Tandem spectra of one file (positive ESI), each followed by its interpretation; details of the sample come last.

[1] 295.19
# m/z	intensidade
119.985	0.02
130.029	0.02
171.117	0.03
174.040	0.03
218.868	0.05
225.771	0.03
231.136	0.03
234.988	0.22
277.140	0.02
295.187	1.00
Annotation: Not annotated. Elutes at 2.1 min.

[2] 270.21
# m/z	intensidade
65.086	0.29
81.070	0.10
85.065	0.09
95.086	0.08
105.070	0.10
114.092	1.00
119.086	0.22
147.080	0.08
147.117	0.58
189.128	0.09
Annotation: Unknown. Elutes at 2.2 min.

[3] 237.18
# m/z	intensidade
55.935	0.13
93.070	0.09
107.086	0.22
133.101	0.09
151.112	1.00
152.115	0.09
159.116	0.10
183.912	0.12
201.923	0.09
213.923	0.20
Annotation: No confident match or formula. Elutes at 2.2 min.

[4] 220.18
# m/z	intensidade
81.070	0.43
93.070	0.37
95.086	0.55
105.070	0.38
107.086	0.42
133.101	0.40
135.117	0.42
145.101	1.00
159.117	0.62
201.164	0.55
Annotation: Low-mass fragments fit 107.086 C8H11+, 105.070 C8H9+, 95.086 C7H11+, 93.070 C7H9+, 81.070 C6H9+. Elutes at 2.8 min.

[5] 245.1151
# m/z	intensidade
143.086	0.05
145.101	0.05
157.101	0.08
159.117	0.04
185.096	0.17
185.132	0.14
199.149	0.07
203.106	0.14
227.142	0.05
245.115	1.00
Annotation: Low-mass fragments fit 157.101 C12H13+. Elutes at 2.8 min.

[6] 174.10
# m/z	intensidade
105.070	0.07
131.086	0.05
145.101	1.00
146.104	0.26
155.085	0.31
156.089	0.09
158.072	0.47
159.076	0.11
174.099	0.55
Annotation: Low-mass fragments fit 105.070 C8H9+. Elutes at 2.8 min.

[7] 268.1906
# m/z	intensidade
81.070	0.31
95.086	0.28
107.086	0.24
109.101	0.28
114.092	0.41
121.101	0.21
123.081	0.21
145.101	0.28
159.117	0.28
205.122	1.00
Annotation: Low-mass fragments fit 123.081 C8H11O+, 114.092 C6H12NO+, 109.101 C8H13+, 107.086 C8H11+, 95.086 C7H11+, 81.070 C6H9+. Elutes at 2.8 min.

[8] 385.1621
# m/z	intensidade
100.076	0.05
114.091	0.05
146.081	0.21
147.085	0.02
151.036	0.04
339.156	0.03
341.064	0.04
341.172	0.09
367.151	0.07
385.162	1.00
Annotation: Low-mass fragments fit 146.081 C6H12NO3+, 114.091 C6H12NO+, 100.076 C5H10NO+. Elutes at 2.8 min.

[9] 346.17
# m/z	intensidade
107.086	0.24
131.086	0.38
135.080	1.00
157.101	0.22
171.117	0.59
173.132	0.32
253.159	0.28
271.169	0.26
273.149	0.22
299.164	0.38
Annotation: Low-mass fragments fit 157.101 C12H13+, 135.080 C9H11O+, 107.086 C8H11+. Elutes at 2.8 min.

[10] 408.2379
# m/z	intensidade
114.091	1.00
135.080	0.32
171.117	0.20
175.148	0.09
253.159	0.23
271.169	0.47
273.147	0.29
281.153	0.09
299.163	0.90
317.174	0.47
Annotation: Low-mass fragments fit 171.117 C13H15+, 135.080 C9H11O+, 114.091 C6H12NO+. Elutes at 2.8 min.

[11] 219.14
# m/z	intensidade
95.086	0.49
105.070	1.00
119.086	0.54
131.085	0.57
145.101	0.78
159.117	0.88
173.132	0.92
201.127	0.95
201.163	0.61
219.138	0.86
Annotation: Low-mass fragments fit 119.086 C9H11+, 105.070 C8H9+, 95.086 C7H11+. Elutes at 2.9 min.

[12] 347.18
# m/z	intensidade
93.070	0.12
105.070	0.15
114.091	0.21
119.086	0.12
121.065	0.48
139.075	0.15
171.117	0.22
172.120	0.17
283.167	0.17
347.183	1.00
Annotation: Low-mass fragments fit 171.117 C13H15+, 121.065 C8H9O+, 119.086 C9H11+, 114.091 C6H12NO+, 105.070 C8H9+, 93.070 C7H9+. Elutes at 2.9 min.

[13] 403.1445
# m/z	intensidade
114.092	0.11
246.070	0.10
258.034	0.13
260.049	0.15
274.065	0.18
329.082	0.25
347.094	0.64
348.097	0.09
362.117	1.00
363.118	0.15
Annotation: Low-mass fragments fit 114.092 C6H12NO+. Elutes at 3.0 min.

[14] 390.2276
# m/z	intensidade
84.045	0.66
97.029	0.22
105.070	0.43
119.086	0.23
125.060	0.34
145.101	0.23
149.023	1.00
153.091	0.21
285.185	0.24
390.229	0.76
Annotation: Low-mass fragments fit 125.060 C7H9O2+, 119.086 C9H11+, 105.070 C8H9+, 97.029 C5H5O2+, 84.045 C4H6NO+. Commonly read as 84.045 (glutamate or glutamine fragment), though other structures fit. Elutes at 3.0 min.

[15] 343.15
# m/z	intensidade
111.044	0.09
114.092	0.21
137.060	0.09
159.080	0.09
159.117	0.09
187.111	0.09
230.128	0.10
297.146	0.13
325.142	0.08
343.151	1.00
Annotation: Low-mass fragments fit 114.092 C6H12NO+, 111.044 C6H7O2+. Elutes at 3.0 min.

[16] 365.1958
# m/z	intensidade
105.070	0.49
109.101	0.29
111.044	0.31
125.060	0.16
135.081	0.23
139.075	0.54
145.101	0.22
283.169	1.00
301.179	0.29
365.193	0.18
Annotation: Low-mass fragments fit 135.081 C9H11O+, 125.060 C7H9O2+, 111.044 C6H7O2+, 109.101 C8H13+, 105.070 C8H9+. Elutes at 3.1 min.

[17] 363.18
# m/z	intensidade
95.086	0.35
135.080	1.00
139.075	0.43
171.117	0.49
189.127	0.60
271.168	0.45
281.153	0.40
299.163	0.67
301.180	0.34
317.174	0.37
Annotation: Low-mass fragments fit 171.117 C13H15+, 135.080 C9H11O+, 95.086 C7H11+. Elutes at 3.1 min.

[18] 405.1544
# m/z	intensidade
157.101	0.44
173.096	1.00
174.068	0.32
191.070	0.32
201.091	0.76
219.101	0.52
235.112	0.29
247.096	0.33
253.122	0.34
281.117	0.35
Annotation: Low-mass fragments fit 157.101 C12H13+. Elutes at 3.1 min.

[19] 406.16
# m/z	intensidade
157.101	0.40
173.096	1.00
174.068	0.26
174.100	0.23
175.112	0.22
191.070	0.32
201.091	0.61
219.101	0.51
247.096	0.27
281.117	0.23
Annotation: Low-mass fragments fit 157.101 C12H13+. Elutes at 3.1 min.

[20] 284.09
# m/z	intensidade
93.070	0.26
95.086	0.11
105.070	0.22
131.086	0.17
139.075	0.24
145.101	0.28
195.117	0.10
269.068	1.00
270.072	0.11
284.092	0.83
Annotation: Low-mass fragments fit 105.070 C8H9+, 95.086 C7H11+, 93.070 C7H9+. Elutes at 3.2 min.

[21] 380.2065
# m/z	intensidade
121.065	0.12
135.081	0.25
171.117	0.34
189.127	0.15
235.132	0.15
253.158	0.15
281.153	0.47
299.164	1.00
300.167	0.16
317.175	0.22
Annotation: Low-mass fragments fit 171.117 C13H15+, 135.081 C9H11O+, 121.065 C8H9O+. Elutes at 3.3 min.

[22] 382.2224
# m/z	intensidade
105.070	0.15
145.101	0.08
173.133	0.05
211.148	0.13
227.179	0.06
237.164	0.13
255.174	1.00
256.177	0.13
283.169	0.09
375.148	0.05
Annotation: Low-mass fragments fit 105.070 C8H9+. Elutes at 3.3 min.

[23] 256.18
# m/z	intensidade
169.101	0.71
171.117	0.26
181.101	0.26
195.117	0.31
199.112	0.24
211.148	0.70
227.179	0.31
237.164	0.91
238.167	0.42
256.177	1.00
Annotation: Low-mass fragments fit 171.117 C13H15+, 169.101 C13H13+. Elutes at 3.3 min.

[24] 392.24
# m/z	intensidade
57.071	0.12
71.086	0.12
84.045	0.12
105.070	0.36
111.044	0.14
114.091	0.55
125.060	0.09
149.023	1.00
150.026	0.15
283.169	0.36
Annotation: Low-mass fragments fit 125.060 C7H9O2+, 114.091 C6H12NO+, 111.044 C6H7O2+, 105.070 C8H9+, 71.086 C5H11+. Elutes at 3.5 min.

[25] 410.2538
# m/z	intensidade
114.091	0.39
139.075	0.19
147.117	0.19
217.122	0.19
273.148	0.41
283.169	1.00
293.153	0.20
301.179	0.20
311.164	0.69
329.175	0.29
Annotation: Low-mass fragments fit 114.091 C6H12NO+. Elutes at 3.5 min.

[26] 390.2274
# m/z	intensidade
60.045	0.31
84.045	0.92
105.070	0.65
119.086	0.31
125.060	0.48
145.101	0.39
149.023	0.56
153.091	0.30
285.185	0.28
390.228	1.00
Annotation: Low-mass fragments fit 125.060 C7H9O2+, 119.086 C9H11+, 105.070 C8H9+, 84.045 C4H6NO+. Commonly read as 84.045 (glutamate or glutamine fragment), though other structures fit. Elutes at 3.5 min.

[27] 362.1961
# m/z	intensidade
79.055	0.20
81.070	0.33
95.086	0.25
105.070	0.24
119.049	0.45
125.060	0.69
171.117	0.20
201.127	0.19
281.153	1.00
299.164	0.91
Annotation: Low-mass fragments fit 171.117 C13H15+, 125.060 C7H9O2+, 105.070 C8H9+, 95.086 C7H11+, 81.070 C6H9+, 79.055 C6H7+. Elutes at 3.5 min.

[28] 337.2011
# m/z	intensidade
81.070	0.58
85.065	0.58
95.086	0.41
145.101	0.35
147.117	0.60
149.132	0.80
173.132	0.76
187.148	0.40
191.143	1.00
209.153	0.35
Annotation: Low-mass fragments fit 173.132 C13H17+, 149.132 C11H17+, 95.086 C7H11+, 85.065 C5H9O+, 81.070 C6H9+. Elutes at 3.6 min.

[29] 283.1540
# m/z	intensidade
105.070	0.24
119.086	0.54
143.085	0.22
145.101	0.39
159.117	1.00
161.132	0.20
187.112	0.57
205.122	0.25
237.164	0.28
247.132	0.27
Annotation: Low-mass fragments fit 161.132 C12H17+, 119.086 C9H11+, 105.070 C8H9+. Elutes at 3.6 min.

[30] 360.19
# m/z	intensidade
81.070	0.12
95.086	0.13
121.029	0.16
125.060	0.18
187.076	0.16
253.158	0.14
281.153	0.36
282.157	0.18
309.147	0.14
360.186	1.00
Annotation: Low-mass fragments fit 125.060 C7H9O2+, 95.086 C7H11+, 81.070 C6H9+. Elutes at 3.6 min.

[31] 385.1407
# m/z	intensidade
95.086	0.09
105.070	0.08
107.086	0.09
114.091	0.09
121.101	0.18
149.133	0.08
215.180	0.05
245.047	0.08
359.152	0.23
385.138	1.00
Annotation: Low-mass fragments fit 149.133 C11H17+, 114.091 C6H12NO+, 107.086 C8H11+, 105.070 C8H9+, 95.086 C7H11+. Elutes at 3.6 min.

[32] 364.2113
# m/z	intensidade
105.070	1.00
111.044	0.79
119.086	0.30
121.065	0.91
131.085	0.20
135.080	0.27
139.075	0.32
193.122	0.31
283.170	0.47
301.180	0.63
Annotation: Low-mass fragments fit 135.080 C9H11O+, 121.065 C8H9O+, 119.086 C9H11+, 111.044 C6H7O2+, 105.070 C8H9+. Elutes at 3.6 min.

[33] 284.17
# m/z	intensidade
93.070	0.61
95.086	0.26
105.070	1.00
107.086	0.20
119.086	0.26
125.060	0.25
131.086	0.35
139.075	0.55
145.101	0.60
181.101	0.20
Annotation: Low-mass fragments fit 119.086 C9H11+, 107.086 C8H11+, 105.070 C8H9+, 95.086 C7H11+, 93.070 C7H9+. Elutes at 3.7 min.

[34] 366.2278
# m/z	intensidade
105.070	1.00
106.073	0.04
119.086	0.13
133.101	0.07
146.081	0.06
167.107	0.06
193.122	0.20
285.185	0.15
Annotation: Low-mass fragments fit 146.081 C6H12NO3+, 119.086 C9H11+, 105.070 C8H9+. Elutes at 3.7 min.

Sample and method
Sample origin: Euphorbiaceae
Acquired on: Q-Exactive Plus
Preparation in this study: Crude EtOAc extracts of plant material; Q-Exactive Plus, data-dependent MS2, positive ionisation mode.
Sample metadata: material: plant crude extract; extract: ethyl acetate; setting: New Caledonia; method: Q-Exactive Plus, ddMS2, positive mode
Title: New Caledonian Euphorbiaceae part1
